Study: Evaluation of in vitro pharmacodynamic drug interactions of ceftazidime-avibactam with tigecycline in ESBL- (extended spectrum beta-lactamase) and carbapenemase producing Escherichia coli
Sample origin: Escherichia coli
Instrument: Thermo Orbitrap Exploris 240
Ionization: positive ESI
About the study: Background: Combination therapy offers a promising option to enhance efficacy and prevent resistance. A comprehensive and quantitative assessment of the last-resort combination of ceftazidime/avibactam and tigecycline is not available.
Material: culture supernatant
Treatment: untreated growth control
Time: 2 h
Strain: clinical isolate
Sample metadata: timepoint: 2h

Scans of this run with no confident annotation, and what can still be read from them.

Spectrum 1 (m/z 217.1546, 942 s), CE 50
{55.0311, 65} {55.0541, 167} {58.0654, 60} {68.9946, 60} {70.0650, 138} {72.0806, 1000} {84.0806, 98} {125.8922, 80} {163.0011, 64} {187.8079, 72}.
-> Ion C10H21N2O3+, likely [M+H]+ of C10H20N2O3; structure open. (p = 0.85).
Peaks: 55.0541 C4H7+ loss of C6H14N2O3; 58.0654 C3H8N+ loss of C7H13NO3; 70.0650 C4H8N+ loss of C6H13NO3; 72.0806 C4H10N+ loss of C6H11NO3; 84.0806 C5H10N+ loss of C5H11NO3
Possible structures for C10H20N2O3 [M+H]+ (probability): Valylvaline, CC(C)C(N)C(=O)NC(C(=O)O)C(C)C (0.12); other (0.88)

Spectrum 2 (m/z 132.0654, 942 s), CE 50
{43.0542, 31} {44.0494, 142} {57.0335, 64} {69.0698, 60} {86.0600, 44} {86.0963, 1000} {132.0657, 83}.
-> Composition C5H10NO3+; not identified further. Some main peaks are unassigned, so the spectrum may be mixed. The spectrum may be mixed.

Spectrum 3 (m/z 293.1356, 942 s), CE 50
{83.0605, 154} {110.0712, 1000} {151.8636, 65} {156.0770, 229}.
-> Likely His-his, NC(Cc1c[nH]cn1)C(=O)NC(Cc1c[nH]cn1)C(=O)O or a close isomer (C12H16N6O3, [M+H]+). Likely class: Carboxylic acids and derivatives. (p = 0.77).
Peaks: 83.0605 C4H7N2+; 110.0712 C5H8N3+ loss of C7H9N3O3; 156.0770 C6H10N3O2+ loss of C6H7N3O
Possible structures for C12H16N6O3 [M+H]+ (probability): His-his, NC(Cc1c[nH]cn1)C(=O)NC(Cc1c[nH]cn1)C(=O)O (0.77); other (0.23)

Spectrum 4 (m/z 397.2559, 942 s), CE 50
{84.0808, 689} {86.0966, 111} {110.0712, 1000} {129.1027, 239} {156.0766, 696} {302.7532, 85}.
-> [M+H]+ of C18H32N6O4; a weak lead is CC(C)CC(NC(=O)C(N)CCCCN)C(=O)NC(Cc1cnc[nH]1)C(=O)O or something close to it. Likely class: Polypeptides. (p = 0.52).
Peaks: 84.0808 C5H10N+; 86.0966 C5H12N+; 110.0712 C5H8N3+; 129.1027 C6H13N2O+; 156.0766 C6H10N3O2+
Possible structures for C18H32N6O4 [M+H]+ (probability): CC(C)CC(NC(=O)C(N)CCCCN)C(=O)NC(Cc1cnc[nH]1)C(=O)O (0.08); CCC(C)C(NC(=O)C(N)CCCCN)C(=O)NC(Cc1cnc[nH]1)C(=O)O (0.08); other (0.84)

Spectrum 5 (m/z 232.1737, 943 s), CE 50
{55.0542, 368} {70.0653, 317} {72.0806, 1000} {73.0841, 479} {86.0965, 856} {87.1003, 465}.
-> [M+H]+ of C11H22N2O3; a weak lead is ValylIsoleucine, CCC(C)C(NC(=O)C(N)C(C)C)C(=O)O or something close to it. Likely class: Carboxylic acids and derivatives. The selected precursor is its M+1 isotope peak. (p = 0.51)

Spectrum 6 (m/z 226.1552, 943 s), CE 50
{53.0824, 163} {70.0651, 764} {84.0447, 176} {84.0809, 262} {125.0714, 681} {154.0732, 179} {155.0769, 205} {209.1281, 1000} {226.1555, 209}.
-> Losses from the precursor: NH3 to 209.1281. Fragments with one fitting formula: 84.0809 C5H10N+, 84.0447 C4H6NO+, 70.0651 C4H8N+. Possible markers: 84.0809 (lysine or pipecolate immonium), 84.0447 (glutamate or glutamine fragment), 70.0651 (proline immonium).

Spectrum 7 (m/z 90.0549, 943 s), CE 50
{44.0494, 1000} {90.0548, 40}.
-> Tentatively Alanine, CC(N)C(=O)O (C3H7NO2, [M+H]+). Likely class: Carboxylic acids and derivatives. (p = 0.51).
Peaks: 44.0494 C2H6N+ loss of CH2O2; 90.0548 precursor
Possible structures for C3H7NO2 [M+H]+ (probability): Alanine, CC(N)C(=O)O (0.51); Sarcosine, CNCC(=O)O (0.13); other (0.36)

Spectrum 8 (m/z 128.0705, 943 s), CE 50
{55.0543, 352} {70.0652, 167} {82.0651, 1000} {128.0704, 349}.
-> Ion C6H10NO2+, likely [M+H]+ of C6H9NO2; structure open. (p = 0.88).
Peaks: 55.0543 C4H7+ loss of C2H3NO2; 70.0652 C4H8N+ loss of C2H2O2; 82.0651 C5H8N+ loss of CH2O2; 128.0704 precursor
Possible structures for C6H9NO2 [M+H]+ (probability): 2,3,4,5-tetrahydropyridine-2-carboxylic acid, O=C(O)C1CCCC=N1 (0.24); 4-Methylene-proline, C=C1CNC(C(=O)O)C1 (0.10); 3-azabicyclo[3.1.0]hexane-2-carboxylic acid, O=C(O)C1NCC2CC21 (0.04); other (0.62)

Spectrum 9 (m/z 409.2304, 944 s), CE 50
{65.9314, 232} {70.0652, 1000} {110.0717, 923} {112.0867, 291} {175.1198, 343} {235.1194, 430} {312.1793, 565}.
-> Ion C17H29N8O4+, likely [M+H]+ of C17H28N8O4; structure open. (p = 0.99).
Peaks: 70.0652 C4H8N+; 110.0717 C5H8N3+; 112.0867 C5H10N3+; 235.1194 C11H15N4O2+ loss of C6H14N4O2; 312.1793 C14H24N4O4+•
Possible structures for C17H28N8O4 [M+H]+ (probability): NC(N)=NCCCC(NC(=O)C(Cc1cnc[nH]1)NC(=O)C1CCCN1)C(=O)O (0.16); NC(N)=NCCCC(N)C(=O)NC(Cc1cnc[nH]1)C(=O)N1CCCC1C(=O)O (0.08); other (0.76)

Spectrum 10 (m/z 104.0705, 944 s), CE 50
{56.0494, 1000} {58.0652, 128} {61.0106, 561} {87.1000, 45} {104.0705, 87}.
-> Ion C4H10NO2+, likely [M+H]+ of C4H9NO2; structure open. (p = 0.85).
Peaks: 56.0494 C3H6N+ loss of CH4O2; 58.0652 C3H8N+ loss of CH2O2; 104.0705 precursor
Possible structures for C4H9NO2 [M+H]+ (probability): (3-aminooxetan-3-yl)methanol, NC1(CO)COC1 (0.11); other (0.89)

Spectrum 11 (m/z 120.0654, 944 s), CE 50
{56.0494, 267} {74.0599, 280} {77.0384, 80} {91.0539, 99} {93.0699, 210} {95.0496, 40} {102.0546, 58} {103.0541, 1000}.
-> Composition C4H10NO3+; not identified further.

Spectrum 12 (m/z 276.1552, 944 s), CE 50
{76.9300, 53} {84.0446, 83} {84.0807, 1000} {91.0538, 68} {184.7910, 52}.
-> Tentative composition C11H22N3O5+. (p = 0.54).
Peaks: 84.0446 C4H6NO+ loss of C7H16N2O4; 84.0807 C5H10N+ loss of C6H12N2O5; 91.0538 C7H7+ loss of C4H15N3O5
Possible structures for C11H21N3O5 [M+H]+ (probability): lysylglutamic acid, NCCCCC(N)C(=O)NC(CCC(=O)O)C(=O)O (0.24); gamma-Glutamyllysine, NCCCCC(NC(=O)CCC(N)C(=O)O)C(=O)O (0.03); other (0.73)

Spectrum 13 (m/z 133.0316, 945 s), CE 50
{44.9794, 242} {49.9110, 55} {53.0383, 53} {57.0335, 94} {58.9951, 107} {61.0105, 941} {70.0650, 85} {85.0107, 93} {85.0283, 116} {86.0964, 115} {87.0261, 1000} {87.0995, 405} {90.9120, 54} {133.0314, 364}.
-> Losses from the precursor: CH2O2 to 87.0261. Fragments with one fitting formula: 85.0283 C4H5O2+, 57.0335 C3H5O+, 53.0383 C4H5+. The spectrum may be mixed.

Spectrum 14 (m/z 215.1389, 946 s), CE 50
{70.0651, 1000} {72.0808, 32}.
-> Likely H-Pro-Val-OH, CC(C)C(NC(=O)C1CCCN1)C(=O)O or a close isomer (C10H18N2O3, [M+H]+). Likely class: Carboxylic acids and derivatives. (p = 0.78).
Peaks: 70.0651 C4H8N+ loss of C6H11NO3
Possible structures for C10H18N2O3 [M+H]+ (probability): H-Pro-Val-OH, CC(C)C(NC(=O)C1CCCN1)C(=O)O (0.78); other (0.22)

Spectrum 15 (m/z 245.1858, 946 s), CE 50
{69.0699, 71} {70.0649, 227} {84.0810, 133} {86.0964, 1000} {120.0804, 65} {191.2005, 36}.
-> [M+H]+ of C12H24N2O3; a weak lead is H-Leu-Ile-OH, CCC(C)C(NC(=O)C(N)CC(C)C)C(=O)O or something close to it. Likely class: Carboxylic acids and derivatives. (p = 0.57).
Peaks: 69.0699 C5H9+ loss of C7H16N2O3; 70.0649 C4H8N+ loss of C8H17NO3; 84.0810 C5H10N+ loss of C7H15NO3; 86.0964 C5H12N+ loss of C7H13NO3; 120.0804 C8H10N+ loss of C4H15NO3
